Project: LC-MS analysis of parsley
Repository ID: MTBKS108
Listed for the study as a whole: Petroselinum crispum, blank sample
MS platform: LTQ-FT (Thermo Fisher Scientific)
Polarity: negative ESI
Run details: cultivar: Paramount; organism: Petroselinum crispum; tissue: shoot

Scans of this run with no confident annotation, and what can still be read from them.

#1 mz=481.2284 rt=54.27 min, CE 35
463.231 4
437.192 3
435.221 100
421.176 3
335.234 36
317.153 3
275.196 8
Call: Tentative composition C21H37O12-. This ion alone may not settle the call.

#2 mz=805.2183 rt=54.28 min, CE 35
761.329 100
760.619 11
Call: Tentative composition C37H41O20-. This scan alone may not settle the call. Some main peaks are unassigned, so the spectrum may be mixed.

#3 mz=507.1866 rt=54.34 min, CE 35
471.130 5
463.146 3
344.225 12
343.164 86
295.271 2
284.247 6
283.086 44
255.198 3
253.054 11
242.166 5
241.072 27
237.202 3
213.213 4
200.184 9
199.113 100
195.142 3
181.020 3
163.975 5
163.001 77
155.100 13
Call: Composition C25H31O11-; not identified further. This scan alone may not settle the call.

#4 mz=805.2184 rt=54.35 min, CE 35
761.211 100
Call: Tentative composition C37H41O20-. This scan alone may not settle the call. Some main peaks are unassigned, so the spectrum may be mixed.

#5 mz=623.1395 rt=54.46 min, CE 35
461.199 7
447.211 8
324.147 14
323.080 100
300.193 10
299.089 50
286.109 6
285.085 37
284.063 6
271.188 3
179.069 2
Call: Composition C31H27O14-; not identified further. This scan alone may not settle the call.

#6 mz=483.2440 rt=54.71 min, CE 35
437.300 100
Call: Tentative composition C21H39O12-. This ion alone may not settle the call. Some main peaks are unassigned, so the spectrum may be mixed.

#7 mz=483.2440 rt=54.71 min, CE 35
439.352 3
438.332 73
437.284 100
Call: Tentative composition C21H39O12-. This ion alone may not settle the call. Some main peaks are unassigned, so the spectrum may be mixed.

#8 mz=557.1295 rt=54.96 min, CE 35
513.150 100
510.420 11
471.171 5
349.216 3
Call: Tentative composition C27H25O13-. This scan alone may not settle the call. Some main peaks are unassigned, so the spectrum may be mixed.

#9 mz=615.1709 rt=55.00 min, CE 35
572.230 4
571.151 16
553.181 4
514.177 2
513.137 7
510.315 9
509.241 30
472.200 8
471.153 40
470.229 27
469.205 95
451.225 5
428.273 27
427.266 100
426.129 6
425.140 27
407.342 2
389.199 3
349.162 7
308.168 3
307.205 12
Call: Composition C30H31O14-; not identified further. This scan alone may not settle the call. Some main peaks are unassigned, so the spectrum may be mixed.

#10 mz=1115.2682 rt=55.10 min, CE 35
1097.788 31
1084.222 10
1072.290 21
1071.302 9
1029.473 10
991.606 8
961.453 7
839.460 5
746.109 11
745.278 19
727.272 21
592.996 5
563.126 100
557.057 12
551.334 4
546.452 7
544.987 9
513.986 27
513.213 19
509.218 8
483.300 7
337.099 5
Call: Tentative composition C54H51O26-. This ion alone may not settle the call. Some main peaks are unassigned, so the spectrum may be mixed.

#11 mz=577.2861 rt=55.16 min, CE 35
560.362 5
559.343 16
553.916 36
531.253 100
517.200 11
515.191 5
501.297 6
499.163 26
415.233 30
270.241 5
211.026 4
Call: Tentative composition C27H45O13-. This scan alone may not settle the call. Some main peaks are unassigned, so the spectrum may be mixed.

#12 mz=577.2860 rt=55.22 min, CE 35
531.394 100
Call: Tentative composition C27H45O13-. This scan alone may not settle the call. Some main peaks are unassigned, so the spectrum may be mixed.

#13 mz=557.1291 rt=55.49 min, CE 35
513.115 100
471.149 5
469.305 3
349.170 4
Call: Tentative composition C27H25O13-. This scan alone may not settle the call. Some main peaks are unassigned, so the spectrum may be mixed.

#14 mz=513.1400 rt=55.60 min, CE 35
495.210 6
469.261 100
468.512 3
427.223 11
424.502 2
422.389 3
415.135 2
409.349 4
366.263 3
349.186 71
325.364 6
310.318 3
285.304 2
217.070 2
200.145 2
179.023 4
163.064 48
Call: Composition C26H25O11-; not identified further. This scan alone may not settle the call. Some main peaks are unassigned, so the spectrum may be mixed.

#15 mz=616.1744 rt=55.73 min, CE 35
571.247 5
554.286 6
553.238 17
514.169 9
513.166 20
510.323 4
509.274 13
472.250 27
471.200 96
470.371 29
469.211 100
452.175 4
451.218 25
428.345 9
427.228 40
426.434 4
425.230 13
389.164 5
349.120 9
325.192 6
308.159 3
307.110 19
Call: Tentative composition C30H31O14-. The selected precursor is its M+1 isotope peak.

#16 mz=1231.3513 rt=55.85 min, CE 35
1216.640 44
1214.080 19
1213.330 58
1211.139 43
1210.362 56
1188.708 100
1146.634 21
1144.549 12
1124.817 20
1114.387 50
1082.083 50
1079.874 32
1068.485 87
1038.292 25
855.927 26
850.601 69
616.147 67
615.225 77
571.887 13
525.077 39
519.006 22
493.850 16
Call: Tentative composition C60H63O28-. This ion alone may not settle the call. Some main peaks are unassigned, so the spectrum may be mixed.

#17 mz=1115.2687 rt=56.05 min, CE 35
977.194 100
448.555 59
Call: Tentative composition C54H51O26-. This scan alone may not settle the call.

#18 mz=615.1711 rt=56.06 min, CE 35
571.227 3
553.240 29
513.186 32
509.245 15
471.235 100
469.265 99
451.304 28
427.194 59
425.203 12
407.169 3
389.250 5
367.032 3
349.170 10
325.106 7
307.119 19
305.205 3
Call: Composition C30H31O14-; not identified further. This scan alone may not settle the call. Some main peaks are unassigned, so the spectrum may be mixed.

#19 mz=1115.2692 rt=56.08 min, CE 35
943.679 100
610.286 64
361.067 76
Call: Tentative composition C54H51O26-. This scan alone may not settle the call. Some main peaks are unassigned, so the spectrum may be mixed.

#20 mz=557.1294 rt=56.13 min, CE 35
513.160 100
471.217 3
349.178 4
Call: Tentative composition C27H25O13-. This scan alone may not settle the call. Some main peaks are unassigned, so the spectrum may be mixed.

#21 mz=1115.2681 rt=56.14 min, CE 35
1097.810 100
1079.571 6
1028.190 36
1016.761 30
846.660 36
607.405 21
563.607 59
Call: Tentative composition C54H51O26-. This scan alone may not settle the call. Some main peaks are unassigned, so the spectrum may be mixed.

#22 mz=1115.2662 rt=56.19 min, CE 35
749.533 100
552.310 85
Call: Tentative composition C54H51O26-. This scan alone may not settle the call. Some main peaks are unassigned, so the spectrum may be mixed.
